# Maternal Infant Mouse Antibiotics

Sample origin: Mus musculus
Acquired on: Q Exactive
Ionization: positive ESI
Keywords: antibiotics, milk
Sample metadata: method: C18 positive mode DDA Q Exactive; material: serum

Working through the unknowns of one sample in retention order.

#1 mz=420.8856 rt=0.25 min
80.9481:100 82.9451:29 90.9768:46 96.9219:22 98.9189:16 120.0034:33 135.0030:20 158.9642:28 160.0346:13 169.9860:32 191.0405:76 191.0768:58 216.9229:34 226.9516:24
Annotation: Reads as inorganic or metal-containing ion. Confidence 0.80.

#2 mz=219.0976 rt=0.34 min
58.0657:22[C3H8N+] 60.0813:14[C3H10N+] 70.0655:15[C4H8N+] 84.0446:60[C4H6NO+] 85.0286:100[C4H5O2+] 90.0551:70[C3H8NO2+] 130.0501:59[C5H8NO3+ (C3H7NO2 lost)] 148.9329:25 151.0183:14 156.0657:31[C7H10NO3+ (CH5NO2 lost)] 166.9434:42 177.0341:15 202.0714:20[C8H12NO5+ (NH3 lost)] 202.1187:19
Annotation: C8H15N2O5+; most likely C8H14N2O5 as [M+H]+. No structure assigned. Class: Carboxylic acids and derivatives. Confidence 0.81.
Chance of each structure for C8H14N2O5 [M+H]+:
  0.34 CC(NC(=O)CCC(N)C(=O)O)C(=O)O
  0.04 gamma-glutamyl-beta-alanine, NC(CCC(=O)NCCC(=O)O)C(=O)O
  0.62 none of these

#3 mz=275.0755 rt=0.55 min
84.0809:15[C5H10N+] 91.8904:7 130.0503:13[C5H8NO3+] 130.0865:16 147.0767:7 147.1128:9 159.0280:100[C5H4N4NaO+] 197.8909:13 208.8833:13 215.9022:9 235.8703:20 252.9227:7 253.8809:23 275.0759:8[precursor]
Annotation: [2M+Na]+ of C5H6N2O2; best candidate, uncertain: Thymine, Cc1cnc(O)nc1O. This ion alone may not settle the call. Confidence 0.52.

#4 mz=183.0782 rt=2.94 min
72.9375:4 98.9843:100[H4O4P+ (C6H12 lost)] 113.9639:35 114.9564:11 115.9643:7 116.9720:6 117.9799:10 127.0156:41[C2H8O4P+ (C4H8 lost)] 131.9744:6 141.9588:8 155.0470:14[C4H12O4P+ (C2H4 lost)]
Annotation: [M+H]+ of C6H15O4P; best candidate, uncertain: Triethyl phosphate, CCOP(=O)(OCC)OCC. This scan alone may not settle the call. Confidence 0.52.
Chance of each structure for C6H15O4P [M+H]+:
  0.52 Triethyl phosphate, CCOP(=O)(OCC)OCC
  0.03 Diisopropylphosphate, CC(C)OP(=O)(O)OC(C)C
  0.45 none of these

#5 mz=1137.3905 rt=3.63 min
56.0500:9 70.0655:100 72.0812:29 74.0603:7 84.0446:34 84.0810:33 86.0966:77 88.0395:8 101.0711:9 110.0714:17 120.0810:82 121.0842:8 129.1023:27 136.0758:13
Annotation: Fragments with one fitting formula: 136.0758 C8H10NO+, 129.1023 C6H13N2O+, 120.0810 C8H10N+, 110.0714 C5H8N3+, 101.0711 C4H9N2O+, 88.0395 C3H6NO2+, 86.0966 C5H12N+, 84.0810 C5H10N+, 84.0446 C4H6NO+, 74.0603 C3H8NO+, 72.0812 C4H10N+, 70.0655 C4H8N+, 56.0500 C3H6N+. Commonly read as 120.0810 (phenylalanine immonium), 110.0714 (histidine immonium), 86.0966 (leucine or isoleucine immonium), though other structures fit.

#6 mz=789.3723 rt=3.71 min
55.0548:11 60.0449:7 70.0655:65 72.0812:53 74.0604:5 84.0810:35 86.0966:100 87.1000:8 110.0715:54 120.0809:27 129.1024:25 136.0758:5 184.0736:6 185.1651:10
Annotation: Fragments with one fitting formula: 136.0758 C8H10NO+, 129.1024 C6H13N2O+, 120.0809 C8H10N+, 110.0715 C5H8N3+, 86.0966 C5H12N+, 84.0810 C5H10N+, 72.0812 C4H10N+, 70.0655 C4H8N+, 60.0449 C2H6NO+, 55.0548 C4H7+. Commonly read as 120.0809 (phenylalanine immonium), 110.0715 (histidine immonium), 84.0810 (lysine or pipecolate immonium), though other structures fit.

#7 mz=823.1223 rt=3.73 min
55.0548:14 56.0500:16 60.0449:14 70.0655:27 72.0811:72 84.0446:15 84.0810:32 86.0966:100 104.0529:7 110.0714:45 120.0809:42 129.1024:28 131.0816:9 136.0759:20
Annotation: Fragments with one fitting formula: 136.0759 C8H10NO+, 131.0816 C5H11N2O2+, 129.1024 C6H13N2O+, 120.0809 C8H10N+, 110.0714 C5H8N3+, 86.0966 C5H12N+, 84.0810 C5H10N+, 84.0446 C4H6NO+, 72.0811 C4H10N+, 70.0655 C4H8N+, 60.0449 C2H6NO+, 56.0500 C3H6N+. Commonly read as 136.0759 (tyrosine immonium), 120.0809 (phenylalanine immonium), 110.0714 (histidine immonium), though other structures fit.

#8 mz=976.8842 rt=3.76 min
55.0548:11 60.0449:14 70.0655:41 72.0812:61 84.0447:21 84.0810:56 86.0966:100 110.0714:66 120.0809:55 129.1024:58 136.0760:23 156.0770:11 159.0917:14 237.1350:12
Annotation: Fragments with one fitting formula: 159.0917 C10H11N2+, 156.0770 C6H10N3O2+, 136.0760 C8H10NO+, 129.1024 C6H13N2O+, 120.0809 C8H10N+, 110.0714 C5H8N3+, 86.0966 C5H12N+, 84.0810 C5H10N+, 84.0447 C4H6NO+, 72.0812 C4H10N+, 70.0655 C4H8N+, 60.0449 C2H6NO+, 55.0548 C4H7+. Commonly read as 136.0760 (tyrosine immonium), 120.0809 (phenylalanine immonium), 110.0714 (histidine immonium), though other structures fit.

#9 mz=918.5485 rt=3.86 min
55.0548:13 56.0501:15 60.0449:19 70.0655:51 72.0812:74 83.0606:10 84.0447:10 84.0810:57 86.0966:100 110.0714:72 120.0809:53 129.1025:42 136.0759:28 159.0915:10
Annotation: Fragments with one fitting formula: 159.0915 C10H11N2+, 136.0759 C8H10NO+, 129.1025 C6H13N2O+, 120.0809 C8H10N+, 110.0714 C5H8N3+, 86.0966 C5H12N+, 84.0810 C5H10N+, 84.0447 C4H6NO+, 83.0606 C4H7N2+, 72.0812 C4H10N+, 70.0655 C4H8N+, 60.0449 C2H6NO+. Commonly read as 136.0759 (tyrosine immonium), 120.0809 (phenylalanine immonium), 110.0714 (histidine immonium), though other structures fit.

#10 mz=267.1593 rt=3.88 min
87.0442:20[C4H7O2+] 95.0857:17[C7H11+] 105.0337:29[C7H5O+] 119.0859:13[C9H11+] 133.1016:13[C10H13+] 163.0755:31[C10H11O2+] 175.1482:39[C13H19+ (C2H4O4 lost)] 202.8955:20 203.1433:13[C14H19O+ (CH2O2 + H2O lost)] 220.9065:46 221.1538:48[C14H21O2+ (CH2O2 lost)] 231.1382:21[C15H19O2+ (2 H2O lost)] 249.1492:30[C15H21O3+ (H2O lost)] 267.1594:100[precursor]
Annotation: C15H23O4+; most likely C15H22O4 as [M+H]+. No structure assigned. Confidence 0.89.
Chance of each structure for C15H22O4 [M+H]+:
  0.10 CC(C(=O)O)=C1CCC2(C)CCC(O)C(C)C2C1=O
  0.90 none of these

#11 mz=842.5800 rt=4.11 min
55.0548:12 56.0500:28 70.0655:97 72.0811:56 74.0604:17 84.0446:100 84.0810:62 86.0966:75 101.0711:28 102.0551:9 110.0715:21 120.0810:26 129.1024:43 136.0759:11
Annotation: Fragments with one fitting formula: 136.0759 C8H10NO+, 129.1024 C6H13N2O+, 120.0810 C8H10N+, 110.0715 C5H8N3+, 102.0551 C4H8NO2+, 101.0711 C4H9N2O+, 86.0966 C5H12N+, 84.0810 C5H10N+, 84.0446 C4H6NO+, 74.0604 C3H8NO+, 72.0811 C4H10N+, 70.0655 C4H8N+, 56.0500 C3H6N+, 55.0548 C4H7+. Commonly read as 120.0810 (phenylalanine immonium), 110.0715 (histidine immonium), 86.0966 (leucine or isoleucine immonium), though other structures fit.

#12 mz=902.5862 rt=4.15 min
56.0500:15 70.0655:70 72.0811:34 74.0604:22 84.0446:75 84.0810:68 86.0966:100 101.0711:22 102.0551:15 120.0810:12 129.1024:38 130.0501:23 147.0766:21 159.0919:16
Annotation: Fragments with one fitting formula: 159.0919 C10H11N2+, 147.0766 C5H11N2O3+, 130.0501 C5H8NO3+, 129.1024 C6H13N2O+, 120.0810 C8H10N+, 102.0551 C4H8NO2+, 101.0711 C4H9N2O+, 86.0966 C5H12N+, 84.0810 C5H10N+, 84.0446 C4H6NO+, 74.0604 C3H8NO+, 72.0811 C4H10N+, 70.0655 C4H8N+, 56.0500 C3H6N+. Commonly read as 159.0919 (tryptophan immonium), 86.0966 (leucine or isoleucine immonium), 84.0810 (lysine or pipecolate immonium), though other structures fit.

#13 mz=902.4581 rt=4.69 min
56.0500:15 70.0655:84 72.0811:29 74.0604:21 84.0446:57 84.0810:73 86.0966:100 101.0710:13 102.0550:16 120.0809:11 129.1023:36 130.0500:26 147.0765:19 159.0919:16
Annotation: Fragments with one fitting formula: 159.0919 C10H11N2+, 147.0765 C5H11N2O3+, 130.0500 C5H8NO3+, 129.1023 C6H13N2O+, 120.0809 C8H10N+, 102.0550 C4H8NO2+, 101.0710 C4H9N2O+, 86.0966 C5H12N+, 84.0810 C5H10N+, 84.0446 C4H6NO+, 74.0604 C3H8NO+, 72.0811 C4H10N+, 70.0655 C4H8N+, 56.0500 C3H6N+. Commonly read as 159.0919 (tryptophan immonium), 86.0966 (leucine or isoleucine immonium), 84.0810 (lysine or pipecolate immonium), though other structures fit.

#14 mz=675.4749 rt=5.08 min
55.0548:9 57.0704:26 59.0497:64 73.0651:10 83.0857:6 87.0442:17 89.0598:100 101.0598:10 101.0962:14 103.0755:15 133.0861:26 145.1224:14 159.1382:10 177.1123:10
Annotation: Fragments with one fitting formula: 159.1382 C9H19O2+, 145.1224 C8H17O2+, 133.0861 C6H13O3+, 103.0755 C5H11O2+, 101.0962 C6H13O+, 101.0598 C5H9O2+, 89.0598 C4H9O2+, 87.0442 C4H7O2+, 83.0857 C6H11+, 73.0651 C4H9O+, 59.0497 C3H7O+, 57.0704 C4H9+, 55.0548 C4H7+. Commonly read as 133.0861 (polyethylene glycol unit), 89.0598 (polyethylene glycol unit), though other structures fit.

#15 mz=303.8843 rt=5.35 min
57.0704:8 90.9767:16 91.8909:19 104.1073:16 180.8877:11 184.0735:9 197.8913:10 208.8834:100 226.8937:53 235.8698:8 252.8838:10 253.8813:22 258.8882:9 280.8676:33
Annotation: Reads as inorganic or metal-containing ion. Confidence 0.80.

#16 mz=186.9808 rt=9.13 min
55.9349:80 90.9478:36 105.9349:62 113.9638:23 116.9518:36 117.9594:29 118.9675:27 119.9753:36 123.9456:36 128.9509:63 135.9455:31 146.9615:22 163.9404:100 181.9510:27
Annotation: Reads as inorganic or metal-containing ion. Confidence 0.80.
